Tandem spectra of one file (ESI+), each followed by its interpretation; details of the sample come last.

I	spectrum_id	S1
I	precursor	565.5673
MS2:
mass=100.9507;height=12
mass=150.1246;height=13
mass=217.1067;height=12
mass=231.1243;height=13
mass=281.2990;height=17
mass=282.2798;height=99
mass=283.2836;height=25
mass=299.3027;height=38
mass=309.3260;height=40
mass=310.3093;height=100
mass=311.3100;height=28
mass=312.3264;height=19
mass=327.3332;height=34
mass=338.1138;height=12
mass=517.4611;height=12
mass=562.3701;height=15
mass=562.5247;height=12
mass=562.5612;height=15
Tentative composition C36H73N2O2+. Eluted at 10.8 min.

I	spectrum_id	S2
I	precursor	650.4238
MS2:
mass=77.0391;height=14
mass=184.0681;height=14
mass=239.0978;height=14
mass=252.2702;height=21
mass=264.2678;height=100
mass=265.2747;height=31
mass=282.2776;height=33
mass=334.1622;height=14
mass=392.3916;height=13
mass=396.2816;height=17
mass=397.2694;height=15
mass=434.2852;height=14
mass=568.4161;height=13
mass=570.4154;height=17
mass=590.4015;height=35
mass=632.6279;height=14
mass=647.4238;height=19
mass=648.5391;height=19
Losses from the precursor: C2H4O2 to 590.4015. Small ions: 77.0391 C6H5+. No confident formula. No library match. Eluted at 9.4 min.

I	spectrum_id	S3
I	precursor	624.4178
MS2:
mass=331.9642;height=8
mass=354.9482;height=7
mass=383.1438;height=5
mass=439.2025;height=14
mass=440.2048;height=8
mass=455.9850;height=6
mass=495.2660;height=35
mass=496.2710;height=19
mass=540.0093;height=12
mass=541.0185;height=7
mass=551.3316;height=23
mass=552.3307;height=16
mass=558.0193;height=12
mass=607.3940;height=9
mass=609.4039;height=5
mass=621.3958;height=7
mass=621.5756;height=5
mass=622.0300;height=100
Tentative composition C38H59NO4P+. Another ion of the same compound would help confirm this. Much of the strong signal is not assigned to this ion. Eluted at 11.5 min.

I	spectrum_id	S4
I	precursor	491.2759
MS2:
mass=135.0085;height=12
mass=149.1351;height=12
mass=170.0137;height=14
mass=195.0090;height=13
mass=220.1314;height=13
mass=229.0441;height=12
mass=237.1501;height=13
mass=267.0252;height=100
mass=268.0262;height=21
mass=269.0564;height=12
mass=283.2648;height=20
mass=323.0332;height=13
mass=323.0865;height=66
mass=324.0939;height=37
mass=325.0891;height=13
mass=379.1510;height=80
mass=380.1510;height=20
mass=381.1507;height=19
Formula candidates: C26H39N2O7+, score 0.09. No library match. Eluted at 8.9 min.

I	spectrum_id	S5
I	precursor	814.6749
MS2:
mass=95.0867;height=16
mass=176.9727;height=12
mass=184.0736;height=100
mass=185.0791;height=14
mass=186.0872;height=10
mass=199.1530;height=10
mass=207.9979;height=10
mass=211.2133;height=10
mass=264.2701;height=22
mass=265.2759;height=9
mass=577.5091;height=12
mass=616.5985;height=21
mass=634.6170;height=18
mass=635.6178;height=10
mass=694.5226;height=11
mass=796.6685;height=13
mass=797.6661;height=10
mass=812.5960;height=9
Losses from the precursor: H2O to 796.6685. Small ions: 95.0867 C7H11+. No confident formula. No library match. Eluted at 9.4 min.

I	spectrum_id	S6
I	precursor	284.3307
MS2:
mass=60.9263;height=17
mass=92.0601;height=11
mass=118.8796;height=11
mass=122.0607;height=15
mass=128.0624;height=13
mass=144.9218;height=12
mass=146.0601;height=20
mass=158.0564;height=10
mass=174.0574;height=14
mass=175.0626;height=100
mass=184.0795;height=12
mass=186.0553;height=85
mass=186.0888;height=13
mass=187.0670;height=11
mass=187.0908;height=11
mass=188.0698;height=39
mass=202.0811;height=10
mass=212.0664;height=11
Tentative composition C19H42N+. Much of the strong signal is not assigned to this ion. Eluted at 12.9 min.

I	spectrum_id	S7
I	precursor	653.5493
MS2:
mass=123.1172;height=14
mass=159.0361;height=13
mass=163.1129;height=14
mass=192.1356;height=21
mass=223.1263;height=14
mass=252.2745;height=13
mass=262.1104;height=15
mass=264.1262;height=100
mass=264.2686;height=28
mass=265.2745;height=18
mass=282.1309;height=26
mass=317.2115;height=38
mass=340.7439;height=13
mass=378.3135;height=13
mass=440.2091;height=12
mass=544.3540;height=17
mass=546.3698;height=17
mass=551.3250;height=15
Small ions: 163.1129 C11H15O+, 123.1172 C9H15+. No confident formula. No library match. Eluted at 11.5 min.

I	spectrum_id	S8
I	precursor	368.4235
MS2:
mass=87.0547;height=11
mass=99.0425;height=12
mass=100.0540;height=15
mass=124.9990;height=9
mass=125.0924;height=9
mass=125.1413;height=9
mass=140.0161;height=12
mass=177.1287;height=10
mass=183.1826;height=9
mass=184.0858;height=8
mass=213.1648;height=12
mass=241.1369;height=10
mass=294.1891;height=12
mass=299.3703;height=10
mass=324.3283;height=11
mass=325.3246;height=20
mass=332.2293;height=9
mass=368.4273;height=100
Tentative composition C25H54N+. A better scan would help confirm this. Eluted at 9.9 min.

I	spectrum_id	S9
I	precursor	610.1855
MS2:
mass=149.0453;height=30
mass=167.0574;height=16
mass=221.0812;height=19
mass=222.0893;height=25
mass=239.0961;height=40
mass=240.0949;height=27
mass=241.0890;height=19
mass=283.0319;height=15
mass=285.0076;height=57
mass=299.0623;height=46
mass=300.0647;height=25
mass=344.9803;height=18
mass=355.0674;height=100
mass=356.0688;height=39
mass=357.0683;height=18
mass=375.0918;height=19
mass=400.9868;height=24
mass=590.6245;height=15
Likely siloxane background ion. A better scan would help confirm this. Eluted at 12.6 min.

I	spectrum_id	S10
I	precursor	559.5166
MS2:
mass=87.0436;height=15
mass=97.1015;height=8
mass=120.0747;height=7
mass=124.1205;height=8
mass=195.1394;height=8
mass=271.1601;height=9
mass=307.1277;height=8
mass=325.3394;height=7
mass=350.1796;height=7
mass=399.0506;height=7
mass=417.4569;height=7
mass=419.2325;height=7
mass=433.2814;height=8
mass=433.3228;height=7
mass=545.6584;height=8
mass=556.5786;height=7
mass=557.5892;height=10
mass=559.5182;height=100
Ion formula C34H68N2NaO2+; adduct and structure open. Another ion of the same compound would help confirm this. Eluted at 10.4 min.

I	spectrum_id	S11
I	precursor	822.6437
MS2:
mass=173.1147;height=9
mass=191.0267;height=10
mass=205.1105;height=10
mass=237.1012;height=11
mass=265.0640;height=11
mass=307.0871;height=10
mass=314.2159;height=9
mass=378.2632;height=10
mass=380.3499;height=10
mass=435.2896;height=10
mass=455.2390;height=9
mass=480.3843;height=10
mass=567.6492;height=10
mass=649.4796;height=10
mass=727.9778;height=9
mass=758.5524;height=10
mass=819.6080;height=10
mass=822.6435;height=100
Tentative composition C46H89NNaO9+. Another ion of the same compound would help confirm this. Eluted at 11.9 min.

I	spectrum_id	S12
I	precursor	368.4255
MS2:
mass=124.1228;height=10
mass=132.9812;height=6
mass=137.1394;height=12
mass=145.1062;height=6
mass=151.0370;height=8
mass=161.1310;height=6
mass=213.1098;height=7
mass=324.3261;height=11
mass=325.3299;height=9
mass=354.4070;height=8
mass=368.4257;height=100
Tentative composition C25H54N+. Eluted at 10.9 min.

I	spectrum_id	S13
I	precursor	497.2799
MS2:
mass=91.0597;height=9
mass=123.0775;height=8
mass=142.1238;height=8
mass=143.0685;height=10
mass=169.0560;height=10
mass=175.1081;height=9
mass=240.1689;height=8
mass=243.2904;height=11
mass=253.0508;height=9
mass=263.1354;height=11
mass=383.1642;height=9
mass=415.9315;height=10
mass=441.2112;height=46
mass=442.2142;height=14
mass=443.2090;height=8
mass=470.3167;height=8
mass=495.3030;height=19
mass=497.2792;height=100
Tentative composition C28H43NaO4P+. Another ion of the same compound would help confirm this. Eluted at 8.3 min.

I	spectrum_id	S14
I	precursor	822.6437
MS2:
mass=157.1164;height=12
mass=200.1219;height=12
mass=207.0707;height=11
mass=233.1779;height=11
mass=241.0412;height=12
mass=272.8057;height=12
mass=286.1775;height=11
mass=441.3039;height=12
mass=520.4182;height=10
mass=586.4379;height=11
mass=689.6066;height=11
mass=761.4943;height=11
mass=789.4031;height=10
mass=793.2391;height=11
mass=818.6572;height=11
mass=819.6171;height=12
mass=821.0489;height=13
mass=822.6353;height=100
Tentative composition C46H89NNaO9+. Another ion of the same compound would help confirm this. Eluted at 11.8 min.
Peaks: 520.4182: C28H58NO7+; 822.6353: C46H89NNaO9+ precursor

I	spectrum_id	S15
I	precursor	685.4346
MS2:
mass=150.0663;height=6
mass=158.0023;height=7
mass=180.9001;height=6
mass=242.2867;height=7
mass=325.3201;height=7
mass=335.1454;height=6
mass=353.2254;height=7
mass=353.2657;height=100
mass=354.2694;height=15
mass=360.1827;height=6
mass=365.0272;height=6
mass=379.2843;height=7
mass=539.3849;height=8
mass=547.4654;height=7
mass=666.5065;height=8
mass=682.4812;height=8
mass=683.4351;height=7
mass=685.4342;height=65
Tentative composition C42H63NaO4P+. Another ion of the same compound would help confirm this. Eluted at 8.5 min.

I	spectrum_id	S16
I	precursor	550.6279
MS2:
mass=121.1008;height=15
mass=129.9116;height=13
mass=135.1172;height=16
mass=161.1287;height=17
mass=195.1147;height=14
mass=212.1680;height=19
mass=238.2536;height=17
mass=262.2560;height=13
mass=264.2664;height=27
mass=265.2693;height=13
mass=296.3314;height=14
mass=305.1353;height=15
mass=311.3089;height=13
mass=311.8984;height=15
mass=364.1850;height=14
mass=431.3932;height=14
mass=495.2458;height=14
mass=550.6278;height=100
Tentative composition C38H80N+. Much of the strong signal is not assigned to this ion. Eluted at 12.0 min.

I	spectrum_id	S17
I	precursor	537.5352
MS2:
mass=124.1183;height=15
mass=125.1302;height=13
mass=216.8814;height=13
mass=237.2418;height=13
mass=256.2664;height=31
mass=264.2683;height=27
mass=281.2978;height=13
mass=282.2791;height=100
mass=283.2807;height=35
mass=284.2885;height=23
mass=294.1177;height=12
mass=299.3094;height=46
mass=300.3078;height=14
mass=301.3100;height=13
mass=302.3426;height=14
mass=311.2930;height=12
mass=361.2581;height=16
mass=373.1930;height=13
Tentative composition C34H69N2O2+. Much of the strong signal is not assigned to this ion. Eluted at 11.0 min.

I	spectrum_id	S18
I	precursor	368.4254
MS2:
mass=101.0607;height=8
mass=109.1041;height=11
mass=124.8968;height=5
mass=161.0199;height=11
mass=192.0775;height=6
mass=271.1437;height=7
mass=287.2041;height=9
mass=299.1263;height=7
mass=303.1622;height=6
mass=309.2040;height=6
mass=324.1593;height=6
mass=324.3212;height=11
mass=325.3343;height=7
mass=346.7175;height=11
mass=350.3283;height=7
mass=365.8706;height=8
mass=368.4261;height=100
Tentative composition C25H54N+. A better scan would help confirm this. Eluted at 11.5 min.

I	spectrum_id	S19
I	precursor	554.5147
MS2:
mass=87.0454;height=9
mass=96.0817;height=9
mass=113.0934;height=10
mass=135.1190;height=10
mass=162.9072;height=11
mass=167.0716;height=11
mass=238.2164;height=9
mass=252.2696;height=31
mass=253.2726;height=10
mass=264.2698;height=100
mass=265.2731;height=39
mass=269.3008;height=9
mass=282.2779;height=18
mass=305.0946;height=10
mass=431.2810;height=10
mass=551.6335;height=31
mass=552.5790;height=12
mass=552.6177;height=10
Likely the lipid Cer 34:1;O3 (C34H67NO4, [M+H]+). Eluted at 11.8 min.
Peaks: 87.0454: C4H7O2+; 96.0817: C6H10N+; 167.0716: C9H11O3+; 238.2164: C15H28NO+; 252.2696: C17H34N+; 264.2698: C18H34N+; 282.2779: C18H36NO+

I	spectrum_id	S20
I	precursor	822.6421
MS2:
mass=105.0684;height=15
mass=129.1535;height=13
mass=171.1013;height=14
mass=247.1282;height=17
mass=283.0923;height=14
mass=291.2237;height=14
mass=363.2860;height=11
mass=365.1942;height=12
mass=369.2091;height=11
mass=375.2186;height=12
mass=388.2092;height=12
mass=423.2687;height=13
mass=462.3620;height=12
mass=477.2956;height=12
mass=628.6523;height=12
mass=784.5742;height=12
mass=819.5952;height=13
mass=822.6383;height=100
Tentative composition C46H89NNaO9+. Another ion of the same compound would help confirm this. Eluted at 11.9 min.

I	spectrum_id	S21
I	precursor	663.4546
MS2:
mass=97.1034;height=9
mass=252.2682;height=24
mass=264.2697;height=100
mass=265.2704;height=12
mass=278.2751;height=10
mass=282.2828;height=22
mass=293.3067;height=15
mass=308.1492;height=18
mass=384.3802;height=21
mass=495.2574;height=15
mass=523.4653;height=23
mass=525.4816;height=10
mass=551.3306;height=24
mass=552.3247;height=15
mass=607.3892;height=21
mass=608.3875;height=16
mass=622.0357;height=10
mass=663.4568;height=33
Ion formula C42H64O4P+; adduct and structure open. A better scan would help confirm this. Much of the strong signal is not assigned to this ion. Eluted at 10.2 min.

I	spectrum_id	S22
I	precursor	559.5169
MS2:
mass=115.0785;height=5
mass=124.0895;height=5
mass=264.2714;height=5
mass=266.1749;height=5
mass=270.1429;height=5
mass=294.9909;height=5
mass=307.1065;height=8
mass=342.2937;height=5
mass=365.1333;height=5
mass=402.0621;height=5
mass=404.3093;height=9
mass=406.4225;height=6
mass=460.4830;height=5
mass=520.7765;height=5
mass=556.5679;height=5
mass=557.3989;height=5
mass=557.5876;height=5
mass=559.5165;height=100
Ion formula C34H68N2NaO2+; adduct and structure open. Another ion of the same compound would help confirm this. Eluted at 10.5 min.

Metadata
Organism listed for the study: Homo sapiens
MS platform: maXis
Preparation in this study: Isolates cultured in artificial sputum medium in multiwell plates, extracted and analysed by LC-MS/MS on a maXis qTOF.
Medium: artificial sputum medium
Material: culture
Study: CF Strains ASM Media
